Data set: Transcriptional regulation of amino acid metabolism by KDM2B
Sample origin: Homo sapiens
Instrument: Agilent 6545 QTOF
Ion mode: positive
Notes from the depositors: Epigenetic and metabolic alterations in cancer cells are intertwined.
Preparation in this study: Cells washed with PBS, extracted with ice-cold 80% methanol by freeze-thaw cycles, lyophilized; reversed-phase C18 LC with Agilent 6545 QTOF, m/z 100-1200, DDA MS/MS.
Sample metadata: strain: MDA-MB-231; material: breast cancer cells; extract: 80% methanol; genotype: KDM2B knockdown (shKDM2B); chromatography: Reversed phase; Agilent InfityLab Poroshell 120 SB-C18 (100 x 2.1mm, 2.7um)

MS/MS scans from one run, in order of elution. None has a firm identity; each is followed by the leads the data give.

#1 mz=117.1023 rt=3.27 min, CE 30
51.0261(3.2)
55.0552(7.5) C4H7+
56.0502(6.7) C3H6N+
58.0664(4.3)
65.9285(3.0)
70.0662(64.8) C4H8N+
71.0499(9.2) C4H7O+
72.0452(100.0) C3H6NO+
84.0455(14.9)
84.9604(50.4)
88.0761(27.1) C4H10NO+
99.0453(9.6)
105.9867(3.2)
ID: Likely formula C5H12N2O ([M+H]+, ion C5H13N2O+). The spectrum may be mixed.
Structure candidates for C5H12N2O [M+H]+, most likely first: 0.39 Tetramethylurea, CN(C)C(=O)N(C)C | 0.61 not listed

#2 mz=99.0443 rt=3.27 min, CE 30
53.0398(7.9)
55.0552(17.5) C4H7+
57.0341(7.0) C3H5O+
58.0299(12.4)
70.0662(8.4)
71.0499(100.0) C4H7O+
72.0452(14.6)
81.0707(14.0)
82.0297(14.1)
83.0137(23.0) C4H3O2+
94.1237(6.0)
ID: Best ion formula, uncertain: C5H7O2+.

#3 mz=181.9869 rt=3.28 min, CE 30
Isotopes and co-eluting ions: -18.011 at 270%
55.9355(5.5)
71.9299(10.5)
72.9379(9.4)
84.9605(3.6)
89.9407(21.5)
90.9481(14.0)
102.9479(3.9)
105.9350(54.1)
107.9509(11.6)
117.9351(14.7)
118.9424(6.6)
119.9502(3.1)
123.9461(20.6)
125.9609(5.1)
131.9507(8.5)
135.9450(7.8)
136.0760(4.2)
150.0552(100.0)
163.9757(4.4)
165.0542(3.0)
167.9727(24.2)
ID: Likely inorganic or metal-containing ion.

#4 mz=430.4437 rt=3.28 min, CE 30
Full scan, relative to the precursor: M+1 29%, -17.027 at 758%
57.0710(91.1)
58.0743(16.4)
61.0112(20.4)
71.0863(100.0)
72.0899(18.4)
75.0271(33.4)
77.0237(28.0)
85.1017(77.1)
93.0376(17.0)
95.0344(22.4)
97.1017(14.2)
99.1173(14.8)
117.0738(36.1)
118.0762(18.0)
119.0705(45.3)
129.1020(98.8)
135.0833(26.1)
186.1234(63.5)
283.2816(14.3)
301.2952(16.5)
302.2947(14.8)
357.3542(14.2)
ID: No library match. Formula: undetermined. By mass alone: 119.0705 C5H11O3+, 99.1173 C7H15+, 97.1017 C7H13+, 85.1017 C6H13+, 77.0237 C2H5O3+, 71.0863 C5H11+.

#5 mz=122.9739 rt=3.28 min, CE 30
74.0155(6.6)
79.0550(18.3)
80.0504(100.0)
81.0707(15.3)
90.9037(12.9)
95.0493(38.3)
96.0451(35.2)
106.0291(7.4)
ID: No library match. Formula: undetermined.

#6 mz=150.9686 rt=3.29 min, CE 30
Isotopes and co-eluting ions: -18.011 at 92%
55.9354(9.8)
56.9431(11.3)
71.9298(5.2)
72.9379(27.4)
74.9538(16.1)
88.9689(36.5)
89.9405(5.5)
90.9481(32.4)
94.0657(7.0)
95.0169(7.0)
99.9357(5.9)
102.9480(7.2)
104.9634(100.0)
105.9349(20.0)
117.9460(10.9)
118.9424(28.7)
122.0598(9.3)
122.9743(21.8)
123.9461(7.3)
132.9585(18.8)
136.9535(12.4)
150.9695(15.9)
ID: Likely inorganic or metal-containing ion.

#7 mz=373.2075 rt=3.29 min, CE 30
57.0709(6.5) C4H9+
70.0658(14.2) C4H8N+
71.0863(7.1) C5H11+
75.0271(4.5)
84.0813(9.0) C5H10N+
85.1018(4.6) C6H13+
116.0711(13.5) C5H10NO2+
117.0738(5.8)
129.1024(100.0) C6H13N2O+
156.0761(5.0)
240.1345(8.4) C11H18N3O3+
244.1657(4.4) C11H22N3O3+
373.2081(3.6) C16H29N4O6+ precursor
ID: Likely formula C16H28N4O6 ([M+H]+, ion C16H29N4O6+). Class: Carboxylic acids and derivatives.
Structure candidates for C16H28N4O6 [M+H]+, most likely first: 0.09 Glu-Lys-Pro, NCCCCC(NC(=O)C(N)CCC(=O)O)C(=O)N1CCCC1C(=O)O | 0.05 CC(=O)NC(CO)C(=O)NC(CCCCN)C(=O)N1CCCC1C(=O)O | 0.86 not listed

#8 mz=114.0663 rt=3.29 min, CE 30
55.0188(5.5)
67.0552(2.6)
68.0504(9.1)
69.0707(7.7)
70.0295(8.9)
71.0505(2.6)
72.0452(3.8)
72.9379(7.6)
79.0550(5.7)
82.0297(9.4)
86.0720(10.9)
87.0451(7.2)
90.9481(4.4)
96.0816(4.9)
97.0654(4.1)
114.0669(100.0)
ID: Best ion formula, uncertain: C4H8N3O+.

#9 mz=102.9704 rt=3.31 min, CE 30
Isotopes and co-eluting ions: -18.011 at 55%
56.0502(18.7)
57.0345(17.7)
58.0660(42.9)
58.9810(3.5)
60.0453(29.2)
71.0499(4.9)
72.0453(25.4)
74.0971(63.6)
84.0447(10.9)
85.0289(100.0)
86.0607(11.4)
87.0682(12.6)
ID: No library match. Formula: undetermined.

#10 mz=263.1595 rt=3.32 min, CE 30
71.0380(32.4)
85.0289(14.3) C4H5O2+
103.0392(11.4) C4H7O3+
124.9760(11.0)
148.0770(11.1) C9H10NO+
163.9360(10.0)
172.0962(46.1)
187.1105(11.8)
200.0928(100.0) C9H14NO4+
ID: Best ion formula, uncertain: C11H23N2O5+. A better scan would help confirm this.

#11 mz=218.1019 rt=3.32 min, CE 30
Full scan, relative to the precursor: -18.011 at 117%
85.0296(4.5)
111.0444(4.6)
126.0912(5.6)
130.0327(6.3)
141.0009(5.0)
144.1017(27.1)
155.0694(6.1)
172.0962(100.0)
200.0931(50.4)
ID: Likely formula C9H15NO5 ([M+H]+, ion C9H16NO5+).

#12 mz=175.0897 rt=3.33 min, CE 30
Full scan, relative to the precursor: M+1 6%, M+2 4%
88.0222(100.0) C3H6NS+
114.9571(6.5)
115.9642(4.3)
117.9801(5.8)
130.0327(92.3) C5H8NOS+
161.0089(4.8)
175.0899(13.0) C7H15N2OS+ precursor
ID: Likely formula C7H14N2OS ([M+H]+, ion C7H15N2OS+).
Structure candidates for C7H14N2OS [M+H]+, most likely first: 0.37 N,N-dimethylmorpholine-4-carbothioamide, CN(C)C(=S)N1CCOCC1 | 0.63 not listed

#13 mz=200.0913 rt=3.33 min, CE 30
69.0707(10.9) C5H9+
72.0452(9.5) C3H6NO+
74.0970(69.8)
81.0707(4.3) C6H9+
83.0862(6.7) C6H11+
84.0812(30.0) C5H10N+
85.0661(6.2) C5H9O+
89.9406(6.1)
95.0863(4.4) C7H11+
100.0759(24.3) C5H10NO+
107.0859(6.3) C8H11+
111.1177(6.3)
114.0553(8.9) C5H8NO2+
121.1023(6.4)
123.1179(3.8)
126.0910(35.2) C7H12NO+
144.1015(100.0) C7H14NO2+
154.0869(9.7) C8H12NO2+
155.9744(6.1)
172.0960(96.4)
182.1523(3.6)
200.0932(18.0) C9H14NO4+ precursor
ID: Best ion formula, uncertain: C9H14NO4+.

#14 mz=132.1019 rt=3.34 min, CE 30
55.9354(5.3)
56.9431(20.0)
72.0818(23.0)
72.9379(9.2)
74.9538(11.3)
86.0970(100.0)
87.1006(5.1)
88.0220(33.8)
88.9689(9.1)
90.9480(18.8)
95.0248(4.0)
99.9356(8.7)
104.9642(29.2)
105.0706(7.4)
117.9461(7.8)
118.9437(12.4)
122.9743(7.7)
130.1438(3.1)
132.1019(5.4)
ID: The ion is C6H14NO2+. Possibly formed in the source. Some main peaks are unassigned, so the spectrum may be mixed.

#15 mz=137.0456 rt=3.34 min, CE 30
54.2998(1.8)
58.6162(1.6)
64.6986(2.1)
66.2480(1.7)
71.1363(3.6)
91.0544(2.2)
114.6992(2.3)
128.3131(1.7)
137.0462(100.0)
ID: The ion is C5H5N4O+. A better scan would help confirm this.

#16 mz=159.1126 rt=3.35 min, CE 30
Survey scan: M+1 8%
70.0295(3.3)
72.0452(100.0) C3H6NO+
72.9378(5.4)
114.0553(50.4) C5H8NO2+
130.9817(3.9)
144.9983(4.9)
159.1137(29.4) C7H15N2O2+ precursor
ID: Tentatively N,N-dimethylmorpholine-4-carboxamide, CN(C)C(=O)N1CCOCC1 or a related isomer (C7H14N2O2, [M+H]+).
Structure candidates for C7H14N2O2 [M+H]+, most likely first: 0.40 N,N-dimethylmorpholine-4-carboxamide, CN(C)C(=O)N1CCOCC1 | 0.60 not listed

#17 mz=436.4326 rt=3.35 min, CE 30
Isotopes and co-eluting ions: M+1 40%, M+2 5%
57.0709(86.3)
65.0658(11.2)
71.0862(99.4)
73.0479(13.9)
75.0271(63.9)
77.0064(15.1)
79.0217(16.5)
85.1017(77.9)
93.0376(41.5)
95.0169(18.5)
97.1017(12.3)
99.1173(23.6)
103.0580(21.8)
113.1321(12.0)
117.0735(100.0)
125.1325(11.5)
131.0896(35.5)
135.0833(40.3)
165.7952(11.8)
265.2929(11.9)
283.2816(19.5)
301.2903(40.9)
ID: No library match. Formula: undetermined. By mass alone: 125.1325 C9H17+, 99.1173 C7H15+, 97.1017 C7H13+, 85.1017 C6H13+, 71.0862 C5H11+.

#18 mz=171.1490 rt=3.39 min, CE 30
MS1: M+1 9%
72.0452(18.2) C3H6NO+
83.0862(4.4) C6H11+
89.0716(46.3) C3H9N2O+
92.0503(1.7)
93.0576(1.7)
157.0180(2.6)
158.0174(2.2)
171.1492(100.0) C9H19N2O+ precursor
ID: Tentatively 3-Cyclohexyl-1,1-dimethylurea, CN(C)C(=O)NC1CCCCC1 (C9H18N2O, [M+H]+).
Structure candidates for C9H18N2O [M+H]+, most likely first: 0.65 3-Cyclohexyl-1,1-dimethylurea, CN(C)C(=O)NC1CCCCC1 | 0.35 not listed

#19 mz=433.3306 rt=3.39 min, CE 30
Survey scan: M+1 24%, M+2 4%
57.0710(49.6) C4H9+
71.0863(100.0) C5H11+
85.1017(73.6) C6H13+
121.9243(6.2)
149.0233(74.6) C8H5O3+
297.2055(7.2)
421.1378(6.0)
ID: Likely formula C27H44O4 ([M+H]+, ion C27H45O4+). Class: Benzene and substituted derivatives.
Structure candidates for C27H44O4 [M+H]+, most likely first: 0.14 CC(C)CCCCCCCOC(=O)c1ccccc1C(=O)OCCCCCCC(C)C | 0.09 2-O-decyl 1-O-nonyl benzene-1,2-dicarboxylate, CCCCCCCCCCOC(=O)c1ccccc1C(=O)OCCCCCCCCC | 0.77 not listed

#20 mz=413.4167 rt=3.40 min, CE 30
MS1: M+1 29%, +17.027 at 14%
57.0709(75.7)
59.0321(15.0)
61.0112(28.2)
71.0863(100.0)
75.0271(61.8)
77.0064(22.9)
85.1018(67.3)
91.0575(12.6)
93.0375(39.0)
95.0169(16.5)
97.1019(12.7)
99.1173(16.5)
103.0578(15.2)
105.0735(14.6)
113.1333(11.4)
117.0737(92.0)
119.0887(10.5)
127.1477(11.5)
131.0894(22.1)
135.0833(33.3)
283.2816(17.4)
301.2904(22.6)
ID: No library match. Formula: undetermined. By mass alone: 113.1333 C8H17+, 99.1173 C7H15+, 97.1019 C7H13+, 85.1018 C6H13+, 71.0863 C5H11+.

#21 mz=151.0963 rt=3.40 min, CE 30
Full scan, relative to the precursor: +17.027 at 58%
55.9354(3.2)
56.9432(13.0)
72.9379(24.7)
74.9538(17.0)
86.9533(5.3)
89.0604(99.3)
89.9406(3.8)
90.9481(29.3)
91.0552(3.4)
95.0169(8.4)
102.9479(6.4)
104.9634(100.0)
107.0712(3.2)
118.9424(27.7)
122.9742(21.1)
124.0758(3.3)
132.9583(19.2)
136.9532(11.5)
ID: The ion is C6H15O4+. Some main peaks are unassigned, so the spectrum may be mixed.

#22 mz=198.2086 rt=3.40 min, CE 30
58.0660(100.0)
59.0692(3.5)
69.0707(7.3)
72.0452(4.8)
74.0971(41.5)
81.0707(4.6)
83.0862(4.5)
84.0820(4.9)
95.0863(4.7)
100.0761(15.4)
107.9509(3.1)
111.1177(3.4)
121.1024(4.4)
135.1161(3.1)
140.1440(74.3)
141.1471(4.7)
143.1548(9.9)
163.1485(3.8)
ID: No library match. Formula: undetermined. By mass alone: 143.1548 C8H19N2+, 140.1440 C9H18N+.
